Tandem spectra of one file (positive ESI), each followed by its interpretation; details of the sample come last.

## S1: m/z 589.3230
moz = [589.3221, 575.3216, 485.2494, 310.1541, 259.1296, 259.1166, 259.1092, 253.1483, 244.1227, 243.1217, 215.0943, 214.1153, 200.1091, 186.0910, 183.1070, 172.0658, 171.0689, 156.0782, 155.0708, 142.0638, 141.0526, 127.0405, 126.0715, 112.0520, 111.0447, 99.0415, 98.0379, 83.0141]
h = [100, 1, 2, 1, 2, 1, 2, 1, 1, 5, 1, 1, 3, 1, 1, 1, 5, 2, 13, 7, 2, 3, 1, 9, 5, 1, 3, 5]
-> Low-mass fragments fit 127.0405 C6H7O3+, 111.0447 C6H7O2+. RT 6.0 min.

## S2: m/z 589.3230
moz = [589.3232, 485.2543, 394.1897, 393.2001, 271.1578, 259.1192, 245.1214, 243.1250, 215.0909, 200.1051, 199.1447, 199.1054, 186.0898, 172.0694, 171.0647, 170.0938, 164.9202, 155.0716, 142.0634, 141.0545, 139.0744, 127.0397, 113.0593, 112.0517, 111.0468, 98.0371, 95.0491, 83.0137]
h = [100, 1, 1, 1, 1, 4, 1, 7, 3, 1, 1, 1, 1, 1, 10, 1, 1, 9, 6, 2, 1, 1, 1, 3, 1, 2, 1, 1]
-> Low-mass fragments fit 155.0716 C8H11O3+, 83.0137 C4H3O2+. RT 6.1 min.

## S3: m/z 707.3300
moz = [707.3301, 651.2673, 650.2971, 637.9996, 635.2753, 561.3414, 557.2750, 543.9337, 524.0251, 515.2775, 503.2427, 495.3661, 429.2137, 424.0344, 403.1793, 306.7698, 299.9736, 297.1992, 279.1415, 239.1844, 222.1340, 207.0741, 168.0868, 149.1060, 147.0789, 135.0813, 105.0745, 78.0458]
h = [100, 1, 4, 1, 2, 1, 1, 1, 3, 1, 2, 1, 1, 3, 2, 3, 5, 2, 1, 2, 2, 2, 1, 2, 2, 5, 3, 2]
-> Neutral losses: C4H8 to 651.2673. Low-mass fragments fit 135.0813 C9H11O+. RT 6.8 min.

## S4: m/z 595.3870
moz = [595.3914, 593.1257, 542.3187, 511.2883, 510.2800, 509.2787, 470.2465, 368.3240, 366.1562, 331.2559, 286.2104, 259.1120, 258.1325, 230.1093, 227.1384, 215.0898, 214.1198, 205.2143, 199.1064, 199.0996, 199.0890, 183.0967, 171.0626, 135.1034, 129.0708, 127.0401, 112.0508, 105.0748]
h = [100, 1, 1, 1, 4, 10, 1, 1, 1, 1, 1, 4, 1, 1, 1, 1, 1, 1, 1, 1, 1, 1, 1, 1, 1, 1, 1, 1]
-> Low-mass fragments fit 129.0708 C10H9+, 127.0401 C6H7O3+, 112.0508 C4H6N3O+. RT 6.6 min.

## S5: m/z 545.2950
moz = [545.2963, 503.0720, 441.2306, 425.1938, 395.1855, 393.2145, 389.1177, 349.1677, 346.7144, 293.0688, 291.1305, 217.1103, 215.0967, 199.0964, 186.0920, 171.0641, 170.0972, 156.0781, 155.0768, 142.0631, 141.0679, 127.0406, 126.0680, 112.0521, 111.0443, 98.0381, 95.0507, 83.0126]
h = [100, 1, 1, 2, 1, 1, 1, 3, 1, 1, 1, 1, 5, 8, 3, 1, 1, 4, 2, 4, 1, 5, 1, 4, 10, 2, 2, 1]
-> Low-mass fragments fit 170.0972 C12H12N+, 127.0406 C6H7O3+. RT 6.2 min.

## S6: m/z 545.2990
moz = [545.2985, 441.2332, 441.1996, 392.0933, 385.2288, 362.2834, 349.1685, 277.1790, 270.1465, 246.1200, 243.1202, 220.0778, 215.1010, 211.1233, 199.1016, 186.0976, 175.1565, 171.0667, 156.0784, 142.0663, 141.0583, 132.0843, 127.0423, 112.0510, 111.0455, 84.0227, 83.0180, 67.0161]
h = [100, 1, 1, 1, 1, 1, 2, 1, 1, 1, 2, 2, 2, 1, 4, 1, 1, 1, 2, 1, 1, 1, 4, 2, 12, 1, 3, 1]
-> Low-mass fragments fit 142.0663 C10H8N+, 111.0455 C6H7O2+. RT 6.2 min.

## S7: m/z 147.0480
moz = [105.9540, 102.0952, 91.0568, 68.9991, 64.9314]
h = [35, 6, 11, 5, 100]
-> Reads as inorganic or metal-containing ion. Estimated probability 0.80. RT 6.2 min.

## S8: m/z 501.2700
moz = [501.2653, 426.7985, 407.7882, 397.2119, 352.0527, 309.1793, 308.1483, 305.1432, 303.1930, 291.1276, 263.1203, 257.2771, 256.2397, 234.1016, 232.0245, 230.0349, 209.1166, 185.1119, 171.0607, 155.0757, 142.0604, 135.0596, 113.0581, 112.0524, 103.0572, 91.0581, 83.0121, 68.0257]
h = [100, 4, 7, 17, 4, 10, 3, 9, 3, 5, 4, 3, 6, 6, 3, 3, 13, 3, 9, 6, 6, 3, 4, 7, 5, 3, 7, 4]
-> Unknown. RT 6.1 min.

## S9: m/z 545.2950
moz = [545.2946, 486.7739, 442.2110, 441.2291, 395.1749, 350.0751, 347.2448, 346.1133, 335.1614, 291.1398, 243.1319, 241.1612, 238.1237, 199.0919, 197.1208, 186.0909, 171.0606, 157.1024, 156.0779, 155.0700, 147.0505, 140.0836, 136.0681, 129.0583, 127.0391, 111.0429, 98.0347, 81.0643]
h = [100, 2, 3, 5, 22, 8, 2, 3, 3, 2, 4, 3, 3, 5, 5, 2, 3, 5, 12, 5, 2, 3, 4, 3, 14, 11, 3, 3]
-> Low-mass fragments fit 157.1024 C12H13+, 156.0779 C6H10N3O2+. RT 6.1 min.

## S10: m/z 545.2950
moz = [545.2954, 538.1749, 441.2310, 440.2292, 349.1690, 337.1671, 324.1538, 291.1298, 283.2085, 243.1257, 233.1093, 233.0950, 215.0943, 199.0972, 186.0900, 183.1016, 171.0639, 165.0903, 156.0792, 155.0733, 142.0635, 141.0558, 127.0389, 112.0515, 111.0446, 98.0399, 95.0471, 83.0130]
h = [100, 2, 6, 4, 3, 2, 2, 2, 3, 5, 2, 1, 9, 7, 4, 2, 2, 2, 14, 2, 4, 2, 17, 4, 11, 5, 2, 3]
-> Low-mass fragments fit 141.0558 C7H9O3+, 112.0515 C4H6N3O+, 83.0130 C4H3O2+. RT 6.1 min.

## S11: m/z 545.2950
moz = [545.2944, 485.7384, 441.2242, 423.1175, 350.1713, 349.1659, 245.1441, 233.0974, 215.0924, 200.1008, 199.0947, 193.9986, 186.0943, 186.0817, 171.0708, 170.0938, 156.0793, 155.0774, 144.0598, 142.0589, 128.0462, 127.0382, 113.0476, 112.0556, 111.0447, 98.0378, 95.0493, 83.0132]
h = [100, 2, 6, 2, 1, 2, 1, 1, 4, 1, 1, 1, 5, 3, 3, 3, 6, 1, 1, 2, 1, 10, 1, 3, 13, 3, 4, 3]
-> Low-mass fragments fit 111.0447 C6H7O2+, 83.0132 C4H3O2+. RT 6.0 min.

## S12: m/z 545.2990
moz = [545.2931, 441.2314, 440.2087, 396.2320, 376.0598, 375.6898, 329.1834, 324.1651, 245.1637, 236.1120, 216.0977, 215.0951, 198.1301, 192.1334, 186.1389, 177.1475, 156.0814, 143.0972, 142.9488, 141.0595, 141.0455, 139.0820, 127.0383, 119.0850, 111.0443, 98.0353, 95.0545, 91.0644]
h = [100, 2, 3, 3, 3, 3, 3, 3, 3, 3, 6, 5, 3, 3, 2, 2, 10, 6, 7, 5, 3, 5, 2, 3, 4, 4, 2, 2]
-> Low-mass fragments fit 156.0814 C11H10N+, 141.0455 C9H5N2+, 98.0353 C3H4N3O+. RT 6.3 min.

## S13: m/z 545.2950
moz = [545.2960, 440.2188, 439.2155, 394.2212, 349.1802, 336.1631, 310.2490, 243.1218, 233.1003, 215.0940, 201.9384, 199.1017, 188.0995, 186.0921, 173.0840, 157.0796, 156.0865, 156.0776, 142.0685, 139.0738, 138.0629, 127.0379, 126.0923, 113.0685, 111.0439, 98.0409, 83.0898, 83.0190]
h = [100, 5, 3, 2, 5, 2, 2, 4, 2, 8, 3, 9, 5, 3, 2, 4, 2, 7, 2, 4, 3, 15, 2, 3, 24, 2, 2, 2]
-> Low-mass fragments fit 156.0776 C6H10N3O2+, 126.0923 C7H12NO+. RT 6.0 min.

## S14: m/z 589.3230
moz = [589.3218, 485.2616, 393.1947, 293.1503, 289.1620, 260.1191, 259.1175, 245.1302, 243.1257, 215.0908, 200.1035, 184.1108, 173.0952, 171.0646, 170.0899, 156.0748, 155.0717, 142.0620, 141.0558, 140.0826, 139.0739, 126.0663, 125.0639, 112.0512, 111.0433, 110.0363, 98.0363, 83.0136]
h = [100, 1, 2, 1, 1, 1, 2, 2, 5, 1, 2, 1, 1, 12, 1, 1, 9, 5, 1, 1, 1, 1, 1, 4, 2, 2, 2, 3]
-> Low-mass fragments fit 155.0717 C8H11O3+, 142.0620 C5H8N3O2+, 141.0558 C7H9O3+, 140.0826 C6H10N3O+, 112.0512 C4H6N3O+, 83.0136 C4H3O2+. RT 6.0 min.

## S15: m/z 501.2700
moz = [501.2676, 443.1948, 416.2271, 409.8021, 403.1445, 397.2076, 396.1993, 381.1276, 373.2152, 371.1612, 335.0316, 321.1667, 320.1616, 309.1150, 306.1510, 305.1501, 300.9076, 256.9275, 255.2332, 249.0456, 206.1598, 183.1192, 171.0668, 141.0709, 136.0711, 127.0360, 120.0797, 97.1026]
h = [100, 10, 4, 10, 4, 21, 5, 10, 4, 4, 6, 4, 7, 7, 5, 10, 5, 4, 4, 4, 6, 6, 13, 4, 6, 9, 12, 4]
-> Low-mass fragments fit 141.0709 C11H9+, 97.1026 C7H13+. RT 6.3 min.

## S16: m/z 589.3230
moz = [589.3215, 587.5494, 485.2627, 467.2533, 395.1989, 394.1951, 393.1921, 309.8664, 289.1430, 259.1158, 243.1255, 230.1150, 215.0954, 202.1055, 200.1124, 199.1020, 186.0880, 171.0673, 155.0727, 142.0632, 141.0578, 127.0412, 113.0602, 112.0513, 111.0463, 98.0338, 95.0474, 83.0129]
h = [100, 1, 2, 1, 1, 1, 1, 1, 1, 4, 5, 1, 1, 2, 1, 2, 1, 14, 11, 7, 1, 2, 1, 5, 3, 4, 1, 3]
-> Low-mass fragments fit 112.0513 C4H6N3O+, 83.0129 C4H3O2+. RT 6.1 min.

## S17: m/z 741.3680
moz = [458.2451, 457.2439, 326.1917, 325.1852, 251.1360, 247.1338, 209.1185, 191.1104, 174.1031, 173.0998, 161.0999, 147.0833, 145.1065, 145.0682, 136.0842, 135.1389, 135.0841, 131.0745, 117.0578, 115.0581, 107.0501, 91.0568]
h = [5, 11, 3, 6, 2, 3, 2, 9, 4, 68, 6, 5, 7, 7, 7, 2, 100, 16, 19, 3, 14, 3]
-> Low-mass fragments fit 107.0501 C7H7O+. RT 6.3 min.

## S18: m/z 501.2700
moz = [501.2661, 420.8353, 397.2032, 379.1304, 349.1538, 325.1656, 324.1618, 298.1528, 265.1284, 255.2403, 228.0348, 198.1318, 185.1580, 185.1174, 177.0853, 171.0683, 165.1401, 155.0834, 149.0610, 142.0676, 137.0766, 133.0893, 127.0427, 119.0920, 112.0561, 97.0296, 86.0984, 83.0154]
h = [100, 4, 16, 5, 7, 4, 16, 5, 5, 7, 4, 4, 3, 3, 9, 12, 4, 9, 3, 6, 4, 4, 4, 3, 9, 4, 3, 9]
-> Low-mass fragments fit 165.1401 C10H17N2+, 97.0296 C5H5O2+. RT 6.1 min.

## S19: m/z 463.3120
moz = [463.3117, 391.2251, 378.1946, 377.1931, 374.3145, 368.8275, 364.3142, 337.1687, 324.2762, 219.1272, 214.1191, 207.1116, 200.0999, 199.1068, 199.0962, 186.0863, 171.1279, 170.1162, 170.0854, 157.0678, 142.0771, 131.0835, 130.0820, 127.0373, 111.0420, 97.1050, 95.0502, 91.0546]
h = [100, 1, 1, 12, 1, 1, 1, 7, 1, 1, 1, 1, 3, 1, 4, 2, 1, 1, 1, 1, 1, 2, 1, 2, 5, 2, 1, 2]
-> Low-mass fragments fit 95.0502 C6H7O+, 91.0546 C7H7+. RT 6.9 min.

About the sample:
Organism: Bacillus velezensis
Instrument: Xevo G2 Q-Tof
Preparation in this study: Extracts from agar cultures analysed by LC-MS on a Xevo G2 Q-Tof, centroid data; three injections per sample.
Sample: treatment: monoculture (no co-culture partner); medium: LB
Data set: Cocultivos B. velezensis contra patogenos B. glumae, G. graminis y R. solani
